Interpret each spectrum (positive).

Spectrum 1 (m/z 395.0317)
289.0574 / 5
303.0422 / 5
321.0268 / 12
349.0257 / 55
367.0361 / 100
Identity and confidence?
Losses from the precursor: CO to 367.0361, CH2O2 to 349.0257. Ranked ion formulas (unconfirmed): C13H16ClN2O8S+ 0.15; C11H15N4O8S2+ 0.11. Eluted at 3.2 min.

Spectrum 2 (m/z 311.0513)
112.0214 / 7 C5H6NS+
114.0371 / 5 C5H8NS+
154.0320 / 5 C7H8NOS+
158.0270 / 23 C6H8NO2S+
173.0708 / 6 C10H9N2O+
190.0319 / 100 C10H8NOS+
311.0511 / 56 precursor
What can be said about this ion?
Likely O=C(O)C1CSC(C2CSC(c3ccccc3O)=N2)N1 (C13H14N2O3S2, [M+H]+). Estimated probability 0.76. Eluted at 3.2 min.
Chance of each structure for C13H14N2O3S2 [M+H]+: O=C(O)C1CSC(C2CSC(c3ccccc3O)=N2)N1, p=76%; other, p=24%

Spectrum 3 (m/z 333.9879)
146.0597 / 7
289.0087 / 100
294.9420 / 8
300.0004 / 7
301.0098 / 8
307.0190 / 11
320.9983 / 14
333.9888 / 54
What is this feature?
Ranked ion formulas (unconfirmed): C15H13BrNOS+ 0.10. Eluted at 2.9 min.

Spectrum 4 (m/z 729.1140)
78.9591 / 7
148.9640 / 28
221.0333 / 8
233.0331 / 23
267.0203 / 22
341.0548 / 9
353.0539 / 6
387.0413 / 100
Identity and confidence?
Ranked ion formulas (unconfirmed): C33H31O15P2+ 0.09. Eluted at 3.2 min.

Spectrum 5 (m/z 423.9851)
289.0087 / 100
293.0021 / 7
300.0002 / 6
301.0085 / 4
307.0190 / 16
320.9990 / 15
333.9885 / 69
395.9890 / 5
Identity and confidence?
Ranked ion formulas (unconfirmed): C17H15BrNO5S+ 0.13. Eluted at 3.0 min.

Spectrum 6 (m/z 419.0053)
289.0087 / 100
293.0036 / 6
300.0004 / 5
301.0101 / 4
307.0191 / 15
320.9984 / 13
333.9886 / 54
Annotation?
Reads as iron adduct ion (FeC17H15O9+). Estimated probability 0.53. Eluted at 3.2 min.

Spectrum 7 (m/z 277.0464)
100.0215 / 100 C4H6NS+
178.0320 / 26 C9H8NOS+
277.0468 / 56 precursor
Best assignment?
Ion formula probably C13H13N2OS2+. Estimated probability 0.62. Eluted at 2.9 min.

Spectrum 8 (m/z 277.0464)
100.0215 / 100 C4H6NS+
178.0319 / 30 C9H8NOS+
277.0465 / 45 precursor
What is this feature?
Ion formula probably C13H13N2OS2+. Estimated probability 0.62. Eluted at 3.1 min.

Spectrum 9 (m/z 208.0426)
84.9597 / 79
89.0056 / 4 C3H5OS+
102.9701 / 14
120.0443 / 66 C7H6NO+
120.9807 / 4
125.9861 / 12
143.9967 / 23
178.0319 / 66 C9H8NOS+
190.0319 / 17 C10H8NOS+
208.0424 / 100 precursor
Which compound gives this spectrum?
Likely formula C10H9NO2S ([M+H]+, ion C10H10NO2S+). Estimated probability 0.86. Eluted at 3.1 min.
Chance of each structure for C10H9NO2S [M+H]+: 2-(2-hydroxyphenyl)-4,5-dihydro-1,3-thiazole-4-carbaldehyde, O=CC1CSC(c2ccccc2O)=N1, p=7%; 2-[5-(hydroxymethyl)-1,3-thiazol-2-yl]phenol, OCc1cnc(-c2ccccc2O)s1, p=7%; other, p=86%

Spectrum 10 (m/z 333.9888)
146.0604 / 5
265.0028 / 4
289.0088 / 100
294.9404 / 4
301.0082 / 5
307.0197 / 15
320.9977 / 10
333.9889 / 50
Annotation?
Ranked ion formulas (unconfirmed): C15H13BrNOS+ 0.36. Eluted at 3.1 min.

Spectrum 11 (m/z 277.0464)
100.0215 / 100 C4H6NS+
178.0320 / 29 C9H8NOS+
277.0466 / 52 precursor
Identity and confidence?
Ion formula probably C13H13N2OS2+. Estimated probability 0.62. Eluted at 3.0 min.

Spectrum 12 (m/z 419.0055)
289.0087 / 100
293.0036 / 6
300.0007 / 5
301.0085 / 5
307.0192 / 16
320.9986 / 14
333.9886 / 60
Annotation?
Reads as iron adduct ion (FeC17H15O9+). Estimated probability 0.53. Eluted at 3.0 min.

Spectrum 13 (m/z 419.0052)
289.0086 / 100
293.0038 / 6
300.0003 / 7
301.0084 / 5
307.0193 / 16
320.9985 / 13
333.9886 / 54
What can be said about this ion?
Reads as iron adduct ion (FeC17H15O9+). Estimated probability 0.53. Eluted at 3.1 min.

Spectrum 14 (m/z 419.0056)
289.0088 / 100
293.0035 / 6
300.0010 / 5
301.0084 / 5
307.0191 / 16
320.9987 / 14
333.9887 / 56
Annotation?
Reads as iron adduct ion (FeC17H15O9+). Estimated probability 0.53. Eluted at 2.9 min.

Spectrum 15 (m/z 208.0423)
84.9597 / 55
89.0055 / 4 C3H5OS+
102.9701 / 9
120.0443 / 71 C7H6NO+
125.9861 / 9
137.0054 / 3 C7H5OS+
143.9966 / 19
178.0319 / 64 C9H8NOS+
190.0318 / 18 C10H8NOS+
208.0424 / 100 precursor
Identity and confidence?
Likely formula C10H9NO2S ([M+H]+, ion C10H10NO2S+). Estimated probability 0.86. Eluted at 3.2 min.
Chance of each structure for C10H9NO2S [M+H]+: 2-(2-hydroxyphenyl)-4,5-dihydro-1,3-thiazole-4-carbaldehyde, O=CC1CSC(c2ccccc2O)=N1, p=15%; 2-[5-(hydroxymethyl)-1,3-thiazol-2-yl]phenol, OCc1cnc(-c2ccccc2O)s1, p=7%; other, p=78%

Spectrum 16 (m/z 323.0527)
100.0215 / 22 C4H6NS+
102.0372 / 34 C4H8NS+
102.0549 / 6 C4H8NO2+
120.0440 / 6 C7H6NO+
126.0370 / 36 C6H8NS+
128.9825 / 5 C5H5S2+
137.0054 / 4 C7H5OS+
146.0270 / 48 C5H8NO2S+ (*C1SCC(C(=O)O)N1C)
158.0096 / 5 C6H8NS2+
178.0320 / 83 C9H8NOS+ (*c1csc(-c2ccccc2O)n1)
190.0319 / 27 C10H8NOS+
215.1178 / 5 C13H15N2O+
219.0587 / 100 C11H11N2OS+
221.9840 / 8
222.0044 / 14 C10H8NOS2+
233.0738 / 7 C12H13N2OS+
279.0617 / 27 C13H15N2OS2+
323.0518 / 53 precursor
Identity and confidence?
Likely CN1C(C(=O)O)CSC1c1csc(-c2ccccc2O)n1 (C14H14N2O3S2, [M+H]+). Estimated probability 0.72. Eluted at 3.2 min.
Chance of each structure for C14H14N2O3S2 [M+H]+: CN1C(C(=O)O)CSC1c1csc(-c2ccccc2O)n1, p=72%; other, p=28%

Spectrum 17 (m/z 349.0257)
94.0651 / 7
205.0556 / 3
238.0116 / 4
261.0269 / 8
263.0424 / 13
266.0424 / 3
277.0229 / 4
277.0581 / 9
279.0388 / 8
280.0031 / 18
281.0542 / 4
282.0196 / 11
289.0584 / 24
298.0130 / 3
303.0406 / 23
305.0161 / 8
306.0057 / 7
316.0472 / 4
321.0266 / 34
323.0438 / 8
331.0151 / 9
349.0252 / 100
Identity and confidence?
Losses from the precursor: H2O to 331.0151. By mass alone: 94.0651 C6H8N+. Eluted at 3.0 min.

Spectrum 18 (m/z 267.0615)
114.0371 / 19 C5H8NS+
148.0247 / 11 C5H10NS2+
161.0710 / 6 C9H9N2O+
173.0709 / 10 C10H9N2O+
190.0319 / 100 C10H8NOS+
221.0744 / 19 C11H13N2OS+
267.0616 / 57 precursor
Which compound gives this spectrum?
Likely formula C12H14N2OS2 ([M+H]+, ion C12H15N2OS2+). Estimated probability 0.76. Eluted at 3.1 min.
Chance of each structure for C12H14N2OS2 [M+H]+: Oc1ccccc1C1=NC(C2NCCS2)CS1 (in silico), p=15%; other, p=85%

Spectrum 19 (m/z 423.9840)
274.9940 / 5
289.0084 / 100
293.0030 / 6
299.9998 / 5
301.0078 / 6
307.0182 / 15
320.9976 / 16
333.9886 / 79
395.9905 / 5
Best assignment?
Ranked ion formulas (unconfirmed): C11H11N3O11PS+ 0.12. Eluted at 3.1 min.

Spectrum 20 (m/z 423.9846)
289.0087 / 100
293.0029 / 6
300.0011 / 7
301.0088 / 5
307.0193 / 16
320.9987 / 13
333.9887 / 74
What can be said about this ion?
Ranked ion formulas (unconfirmed): C17H15BrNO5S+ 0.49. Eluted at 2.9 min.

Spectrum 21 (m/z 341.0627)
126.0371 / 6 C6H8NS+
136.0426 / 8 C4H10NO2S+
137.0052 / 6 C7H5OS+
146.0269 / 100 C5H8NO2S+
178.0320 / 22 C9H8NOS+
206.0269 / 56 C10H8NO2S+
240.0144 / 10 C10H10NO2S2+
323.0529 / 6 C14H15N2O3S2+
341.0617 / 6 precursor
Annotation?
Ion formula probably C14H17N2O4S2+. Estimated probability 0.58. Eluted at 3.0 min.

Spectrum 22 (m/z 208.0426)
84.9597 / 47
89.0055 / 4 C3H5OS+
102.9701 / 8
120.0443 / 69 C7H6NO+
125.9861 / 8
143.9967 / 14
178.0319 / 64 C9H8NOS+
190.0319 / 15 C10H8NOS+
208.0424 / 100 precursor
Identity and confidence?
Likely formula C10H9NO2S ([M+H]+, ion C10H10NO2S+). Estimated probability 0.86. Eluted at 3.0 min.
Chance of each structure for C10H9NO2S [M+H]+: 2-(2-hydroxyphenyl)-4,5-dihydro-1,3-thiazole-4-carbaldehyde, O=CC1CSC(c2ccccc2O)=N1, p=15%; 2-[5-(hydroxymethyl)-1,3-thiazol-2-yl]phenol, OCc1cnc(-c2ccccc2O)s1, p=7%; other, p=78%

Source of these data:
Species: Pseudomonas
MS platform: Q Exactive
Preparation in this study: Crude Pseudomonas extract fractionated by SPE (20-100%) and numbered chromatographic fractions; LC-MS/MS on a Q Exactive.
Run details: fraction: 4
Title: Fractions Pseudomonas
Tags: Bioactivity guided fractionation
